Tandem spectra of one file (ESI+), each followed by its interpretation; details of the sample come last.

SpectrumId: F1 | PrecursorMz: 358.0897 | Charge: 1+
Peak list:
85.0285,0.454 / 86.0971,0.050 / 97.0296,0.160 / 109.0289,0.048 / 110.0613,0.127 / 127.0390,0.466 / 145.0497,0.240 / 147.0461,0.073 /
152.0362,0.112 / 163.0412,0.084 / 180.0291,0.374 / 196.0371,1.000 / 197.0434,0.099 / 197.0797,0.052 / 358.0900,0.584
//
Losses from the precursor: C6H10O5 to 196.0371. Low-mass fragments fit 127.0390 C6H7O3+, 86.0971 C5H12N+, 85.0285 C4H5O2+. No confident formula. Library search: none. Observed at 0.6 min.

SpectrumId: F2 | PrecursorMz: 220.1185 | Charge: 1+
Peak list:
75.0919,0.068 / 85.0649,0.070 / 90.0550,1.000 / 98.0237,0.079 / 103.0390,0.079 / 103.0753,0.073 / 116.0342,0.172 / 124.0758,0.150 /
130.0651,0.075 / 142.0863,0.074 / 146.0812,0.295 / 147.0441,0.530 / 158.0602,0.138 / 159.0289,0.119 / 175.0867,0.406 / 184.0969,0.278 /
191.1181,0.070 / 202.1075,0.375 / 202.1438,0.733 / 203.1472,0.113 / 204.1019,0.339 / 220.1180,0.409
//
Ion formula C9H18NO5+; adduct and structure open. A better scan would help confirm this. Observed at 0.6 min.

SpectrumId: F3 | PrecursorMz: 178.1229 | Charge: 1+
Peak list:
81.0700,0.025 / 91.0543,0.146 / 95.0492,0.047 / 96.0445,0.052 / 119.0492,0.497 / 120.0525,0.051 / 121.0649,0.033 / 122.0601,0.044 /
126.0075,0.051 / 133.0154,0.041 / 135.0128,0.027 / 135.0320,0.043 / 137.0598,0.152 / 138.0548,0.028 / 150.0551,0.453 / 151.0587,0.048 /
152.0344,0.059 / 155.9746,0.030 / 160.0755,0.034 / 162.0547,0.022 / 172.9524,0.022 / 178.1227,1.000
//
Best ion formula, uncertain: C11H16NO+. Observed at 0.6 min.

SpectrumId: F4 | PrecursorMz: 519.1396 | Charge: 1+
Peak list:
84.0444,0.114 "C4H6NO+" / 129.0657,0.105 "C5H9N2O2+" / 130.0500,0.354 "C5H8NO3+" / 131.0452,0.103 "C4H7N2O3+" / 162.0223,0.112 "C5H8NO3S+" / 171.0111,0.821 "C7H7O3S+" / 172.0147,0.099 / 177.0330,1.000 /
179.0485,0.206 / 196.0428,0.525 "C9H10NO2S+" / 197.0294,0.116 "C5H9O8+" / 198.0218,0.280 "C8H8NO3S+" / 210.0221,0.297 "C9H8NO3S+" / 231.0434,0.100 / 251.0481,0.270 / 288.0646,0.104 /
299.0690,0.205 "C12H15N2O5S+" / 306.0751,0.126 / 308.0956,0.117 "C15H18NO4S+" / 317.0804,0.250 "C12H17N2O6S+" / 371.0911,0.154 "C15H19N2O7S+" / 446.1230,0.170 "C17H24N3O9S+ (C2H3NO2 lost)"
//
C19H27N4O11S+; most likely C19H26N4O11S as [M+H]+. No structure assigned. Confidence 0.81. Observed at 0.6 min.

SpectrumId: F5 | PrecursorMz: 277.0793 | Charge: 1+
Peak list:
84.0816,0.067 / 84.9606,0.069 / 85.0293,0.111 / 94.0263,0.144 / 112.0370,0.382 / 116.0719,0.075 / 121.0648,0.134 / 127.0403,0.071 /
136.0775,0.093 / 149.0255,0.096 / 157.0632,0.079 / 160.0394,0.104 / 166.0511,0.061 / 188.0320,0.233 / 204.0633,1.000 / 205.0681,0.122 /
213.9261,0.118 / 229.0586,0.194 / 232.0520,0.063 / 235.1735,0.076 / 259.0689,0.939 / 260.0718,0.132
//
Losses from the precursor: H2O to 259.0689. Low-mass fragments fit 121.0648 C8H9O+, 84.0816 C5H10N+. Formula candidates: C11H14N2NaO5+ 0.13. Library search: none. Observed at 0.6 min.

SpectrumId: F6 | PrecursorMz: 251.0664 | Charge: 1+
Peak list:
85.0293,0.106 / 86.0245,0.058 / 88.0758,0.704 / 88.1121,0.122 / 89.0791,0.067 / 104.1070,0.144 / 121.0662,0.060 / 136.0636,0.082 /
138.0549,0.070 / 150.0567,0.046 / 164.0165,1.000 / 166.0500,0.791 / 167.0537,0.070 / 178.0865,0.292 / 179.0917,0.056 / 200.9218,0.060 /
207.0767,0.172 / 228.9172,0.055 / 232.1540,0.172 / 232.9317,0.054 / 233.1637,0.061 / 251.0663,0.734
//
Losses from the precursor: CO2 to 207.0767. Low-mass fragments fit 86.0245 C3H4NO2+. No confident formula. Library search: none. Observed at 0.6 min.

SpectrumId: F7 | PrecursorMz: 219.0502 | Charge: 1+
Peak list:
75.0443,0.297 "C3H7O2+" / 75.0919,0.052 / 87.0441,0.148 "C4H7O2+" / 89.0234,0.064 "C3H5O3+" / 90.0550,0.666 / 95.0490,0.051 "C6H7O+" / 103.0390,0.591 "C4H7O3+" / 103.0754,0.052 "C5H11O2+" /
116.0342,0.116 / 124.0757,0.087 / 131.0340,0.111 "C5H7O4+ (C3H4O3 lost)" / 142.0863,0.054 / 147.0441,0.366 / 159.0289,1.000 "C6H7O5+ (C2H4O2 lost)" / 160.0323,0.081 / 175.0867,0.081 /
184.0970,0.182 / 187.0238,0.100 "C7H7O6+ (CH4O lost)" / 202.1073,0.281 / 202.1436,0.120 / 204.1021,0.245 / 219.0502,0.087 "C8H11O7+ (precursor)"
//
C8H11O7+; most likely C8H10O7 as [M+H]+. No structure assigned. A better scan would help confirm this. Confidence 0.72. Observed at 0.6 min.

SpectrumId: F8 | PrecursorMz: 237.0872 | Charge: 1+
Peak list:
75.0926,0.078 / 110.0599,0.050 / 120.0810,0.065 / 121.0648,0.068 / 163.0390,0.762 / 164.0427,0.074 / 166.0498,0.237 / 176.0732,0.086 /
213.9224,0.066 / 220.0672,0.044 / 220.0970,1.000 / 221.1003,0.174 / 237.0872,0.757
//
Ion formula C11H13N2O4+; adduct and structure open. A better scan would help confirm this. Observed at 0.6 min.

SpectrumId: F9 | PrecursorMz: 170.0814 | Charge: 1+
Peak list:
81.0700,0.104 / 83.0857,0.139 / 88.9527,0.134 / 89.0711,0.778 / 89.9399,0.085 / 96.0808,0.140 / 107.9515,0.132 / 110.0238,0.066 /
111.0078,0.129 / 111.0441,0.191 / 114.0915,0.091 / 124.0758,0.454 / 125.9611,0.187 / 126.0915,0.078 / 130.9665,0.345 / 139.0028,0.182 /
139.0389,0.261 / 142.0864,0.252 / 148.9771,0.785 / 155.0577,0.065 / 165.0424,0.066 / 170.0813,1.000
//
Best ion formula, uncertain: C8H12NO3+. Observed at 0.6 min.

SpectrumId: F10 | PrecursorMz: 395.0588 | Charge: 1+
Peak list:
86.0972,0.045 / 140.0697,0.163 / 153.8216,0.043 / 158.9989,0.057 / 163.0388,0.377 "C9H7O3+" / 164.0449,0.065 / 185.0237,0.249 / 214.2725,0.041 /
219.0184,0.063 / 233.0269,1.000 "C6H10NaO8+" / 234.0344,0.058 / 237.0312,0.076 / 243.2266,0.045 / 275.9961,0.178 / 311.1654,0.240 / 341.1755,0.076
//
[M+Na]+ of C15H16O11; best candidate, uncertain: 2-O-caffeoylglucaric acid, O=C(C=Cc1ccc(O)c(O)c1)OC(C(=O)O)C(O)C(O)C(O)C(=O)O. A better scan would help confirm this. Confidence 0.55. Observed at 0.6 min.
Ranked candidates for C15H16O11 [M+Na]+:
- 2-O-caffeoylglucaric acid, O=C(C=Cc1ccc(O)c(O)c1)OC(C(=O)O)C(O)C(O)C(O)C(=O)O, p=55%
- O=C(C=Cc1ccc(O)c(O)c1)OC(=O)C(O)C(O)C(O)C(O)C(=O)O, p=4%
- not listed, p=41%

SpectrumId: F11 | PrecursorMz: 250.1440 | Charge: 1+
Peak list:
84.9606,0.087 / 85.0295,0.095 / 88.0759,0.168 "C4H10NO+" / 88.1130,0.115 "C5H14N+" / 104.1072,0.190 "C5H14NO+" / 136.0637,0.122 / 136.1139,0.094 / 146.0621,0.130 /
153.0202,0.113 / 163.0392,0.136 "C9H7O3+ (C5H13N lost)" / 166.0521,0.097 / 178.0864,1.000 "C10H12NO2+ (C4H8O lost)" / 179.0898,0.157 / 182.1203,0.089 / 200.9215,0.097 / 205.0466,0.111 /
207.0247,0.416 / 228.9171,0.087 / 232.1588,0.148 / 233.0076,0.093 / 233.1659,0.136 / 250.1454,0.269 "C14H20NO3+ (precursor)"
//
Best ion formula, uncertain: C14H20NO3+. Confidence 0.78. Observed at 0.6 min.

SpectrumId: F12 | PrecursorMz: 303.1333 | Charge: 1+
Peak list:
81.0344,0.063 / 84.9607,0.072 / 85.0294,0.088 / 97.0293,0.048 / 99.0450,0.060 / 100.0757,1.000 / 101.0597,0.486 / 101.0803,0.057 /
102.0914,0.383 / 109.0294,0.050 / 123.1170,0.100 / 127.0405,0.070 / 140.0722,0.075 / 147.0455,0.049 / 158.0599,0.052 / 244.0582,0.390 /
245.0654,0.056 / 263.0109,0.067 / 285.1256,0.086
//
Low-mass fragments fit 123.1170 C9H15+, 102.0914 C5H12NO+, 101.0597 C5H9O2+, 100.0757 C5H10NO+. No confident formula. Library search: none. Observed at 0.7 min.

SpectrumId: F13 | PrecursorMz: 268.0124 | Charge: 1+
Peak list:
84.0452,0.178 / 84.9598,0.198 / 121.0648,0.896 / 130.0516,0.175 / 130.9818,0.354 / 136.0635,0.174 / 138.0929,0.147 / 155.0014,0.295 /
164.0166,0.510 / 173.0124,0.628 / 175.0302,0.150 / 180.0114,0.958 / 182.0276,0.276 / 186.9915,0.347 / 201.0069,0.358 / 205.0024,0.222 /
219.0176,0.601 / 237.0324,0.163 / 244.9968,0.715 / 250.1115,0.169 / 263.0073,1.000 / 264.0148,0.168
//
Low-mass fragments fit 84.0452 C4H6NO+. No confident formula. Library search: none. Observed at 0.7 min.

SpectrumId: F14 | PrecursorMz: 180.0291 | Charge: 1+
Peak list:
81.0337,0.218 "C5H5O+ (C3HNO3 lost)" / 96.0444,0.638 "C5H6NO+ (C3O3 lost)" / 97.0476,0.032 / 108.0443,0.054 "C6H6NO+ (C2O3 lost)" / 109.0284,0.042 "C6H5O2+ (C2HNO2 lost)" / 111.9684,0.080 / 112.0758,0.075 / 119.0491,0.043 /
121.0648,0.050 / 124.0393,0.078 "C6H6NO2+ (C2O2 lost)" / 129.9789,0.034 / 135.0314,0.093 "C7H5NO2+•" / 136.0395,0.511 "C7H6NO2+ (CO2 lost)" / 137.0597,0.095 / 138.0550,0.037 / 139.9822,0.046 /
152.0343,0.414 "C7H6NO3+ (CO lost)" / 153.0378,0.041 / 163.0391,0.139 / 164.0343,0.673 / 164.1069,0.082 / 180.0292,1.000 "C8H6NO4+ (precursor)"
//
Ion formula C8H6NO4+; adduct and structure open. Confidence 0.98. Observed at 0.7 min.
Ranked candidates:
- 7-hydroxy-4H-1,4-benzoxazine-2,3-dione, O=c1[nH]c2ccc(O)cc2oc1=O as [M+H]+, p=9%
- TRIBOA, O=C1C(O)Oc2cc(O)ccc2N1O as [M+H-H2O]+, p=6%
- not listed, p=85%

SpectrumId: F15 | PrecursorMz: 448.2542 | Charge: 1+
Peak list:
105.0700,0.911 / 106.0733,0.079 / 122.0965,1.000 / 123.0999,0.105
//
Low-mass fragments fit 122.0965 C8H12N+, 105.0700 C8H9+. Formula candidates: C21H38NO9+ 0.65. Top candidate: [M+NH4]+ of C21H34O9. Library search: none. Observed at 0.7 min.

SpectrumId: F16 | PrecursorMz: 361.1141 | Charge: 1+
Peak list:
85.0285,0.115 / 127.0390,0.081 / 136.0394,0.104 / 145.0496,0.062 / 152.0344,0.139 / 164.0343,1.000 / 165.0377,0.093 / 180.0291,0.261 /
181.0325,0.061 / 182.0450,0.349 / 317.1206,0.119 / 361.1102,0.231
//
Low-mass fragments fit 85.0285 C4H5O2+. Formula candidates: C16H17N4O6+ 0.46. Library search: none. Observed at 0.7 min.

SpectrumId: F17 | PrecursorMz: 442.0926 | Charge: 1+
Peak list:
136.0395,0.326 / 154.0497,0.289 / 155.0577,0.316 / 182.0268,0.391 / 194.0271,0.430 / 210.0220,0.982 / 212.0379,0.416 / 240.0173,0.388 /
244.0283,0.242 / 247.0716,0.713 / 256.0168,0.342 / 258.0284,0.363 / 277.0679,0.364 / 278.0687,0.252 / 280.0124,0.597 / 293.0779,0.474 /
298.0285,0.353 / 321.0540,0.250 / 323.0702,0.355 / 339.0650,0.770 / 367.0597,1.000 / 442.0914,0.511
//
Losses from the precursor: C2H5NO2 to 367.0597. Formula candidates: C17H20N3O9S+ 0.10. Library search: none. Observed at 0.7 min.

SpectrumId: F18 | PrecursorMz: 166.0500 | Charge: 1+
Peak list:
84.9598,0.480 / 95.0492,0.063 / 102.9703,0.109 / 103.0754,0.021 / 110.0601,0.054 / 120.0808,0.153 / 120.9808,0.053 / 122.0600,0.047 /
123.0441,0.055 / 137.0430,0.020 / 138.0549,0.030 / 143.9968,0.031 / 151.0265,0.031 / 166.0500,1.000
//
Ion formula C8H8NO3+; adduct and structure open. A better scan would help confirm this. Observed at 0.7 min.

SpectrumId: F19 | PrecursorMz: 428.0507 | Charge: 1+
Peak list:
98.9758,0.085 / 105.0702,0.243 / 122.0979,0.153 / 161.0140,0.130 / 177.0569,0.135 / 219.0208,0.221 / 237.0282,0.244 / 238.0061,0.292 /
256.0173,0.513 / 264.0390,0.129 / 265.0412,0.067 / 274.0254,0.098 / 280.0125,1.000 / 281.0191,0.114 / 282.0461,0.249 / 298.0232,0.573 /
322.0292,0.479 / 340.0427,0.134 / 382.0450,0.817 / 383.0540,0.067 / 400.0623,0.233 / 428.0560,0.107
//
Losses from the precursor: CH2O2 to 382.0450. Low-mass fragments fit 105.0702 C8H9+. No confident formula. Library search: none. Observed at 0.7 min.

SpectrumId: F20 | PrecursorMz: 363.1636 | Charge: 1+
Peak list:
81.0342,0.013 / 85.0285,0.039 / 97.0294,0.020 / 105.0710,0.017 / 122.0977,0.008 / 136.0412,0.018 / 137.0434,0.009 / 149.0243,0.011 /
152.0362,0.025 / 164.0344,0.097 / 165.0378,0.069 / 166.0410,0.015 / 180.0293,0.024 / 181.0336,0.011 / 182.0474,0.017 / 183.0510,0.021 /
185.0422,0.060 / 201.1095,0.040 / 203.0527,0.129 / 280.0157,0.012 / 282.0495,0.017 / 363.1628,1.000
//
Losses from the precursor: C6H10O5 to 201.1095. Low-mass fragments fit 85.0285 C4H5O2+, 81.0342 C5H5O+. No confident formula. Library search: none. Observed at 0.8 min.

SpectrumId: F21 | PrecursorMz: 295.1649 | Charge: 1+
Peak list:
84.9598,0.038 / 86.0965,0.406 "C5H12N+" / 87.0998,0.028 / 107.0491,0.036 "C7H7O+" / 134.0601,0.028 "C8H8NO+" / 136.0758,0.031 "C8H10NO+" / 162.0914,0.062 "C10H12NO+" / 190.0863,0.052 "C11H12NO2+" /
208.0969,0.041 "C11H14NO3+ (C4H9NO lost)" / 249.1595,0.040 "C14H21N2O2+ (CH2O2 lost)" / 253.9970,0.037 / 272.0070,0.021 / 295.1647,1.000 "C15H23N2O4+ (precursor)"
//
[M+H]+ of C15H22N2O4; a weak lead is Ile-Tyr, CCC(C)C(N)C(=O)NC(Cc1ccc(O)cc1)C(=O)O or something close to it. Likely class: Carboxylic acids and derivatives. Confidence 0.52. Observed at 0.8 min.
Ranked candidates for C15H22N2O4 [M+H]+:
- H-Leu-Tyr-OH, CC(C)CC(N)C(=O)NC(Cc1ccc(O)cc1)C(=O)O, p=15%
- Ile-Tyr, CCC(C)C(N)C(=O)NC(Cc1ccc(O)cc1)C(=O)O, p=5%
- not listed, p=80%

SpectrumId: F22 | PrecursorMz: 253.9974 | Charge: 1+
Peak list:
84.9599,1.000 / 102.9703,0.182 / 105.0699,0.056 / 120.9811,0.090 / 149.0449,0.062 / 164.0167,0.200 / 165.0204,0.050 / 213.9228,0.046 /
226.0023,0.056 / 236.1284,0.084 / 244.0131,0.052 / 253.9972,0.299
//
Reads as metal adduct ion. A better scan would help confirm this. Confidence 0.84. Observed at 0.8 min.

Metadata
Species: Zea mays with Bacillus subtilis
MS platform: Q-Exactive
Preparation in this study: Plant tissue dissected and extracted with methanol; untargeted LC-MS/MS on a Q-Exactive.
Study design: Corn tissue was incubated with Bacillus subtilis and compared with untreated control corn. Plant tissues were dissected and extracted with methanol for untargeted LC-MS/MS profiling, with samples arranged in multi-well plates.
Extract: methanol
Treatment: Bacillus subtilis inoculation
Material: corn plant tissue
Study: Corn-Bacillus Interaction V
Keywords: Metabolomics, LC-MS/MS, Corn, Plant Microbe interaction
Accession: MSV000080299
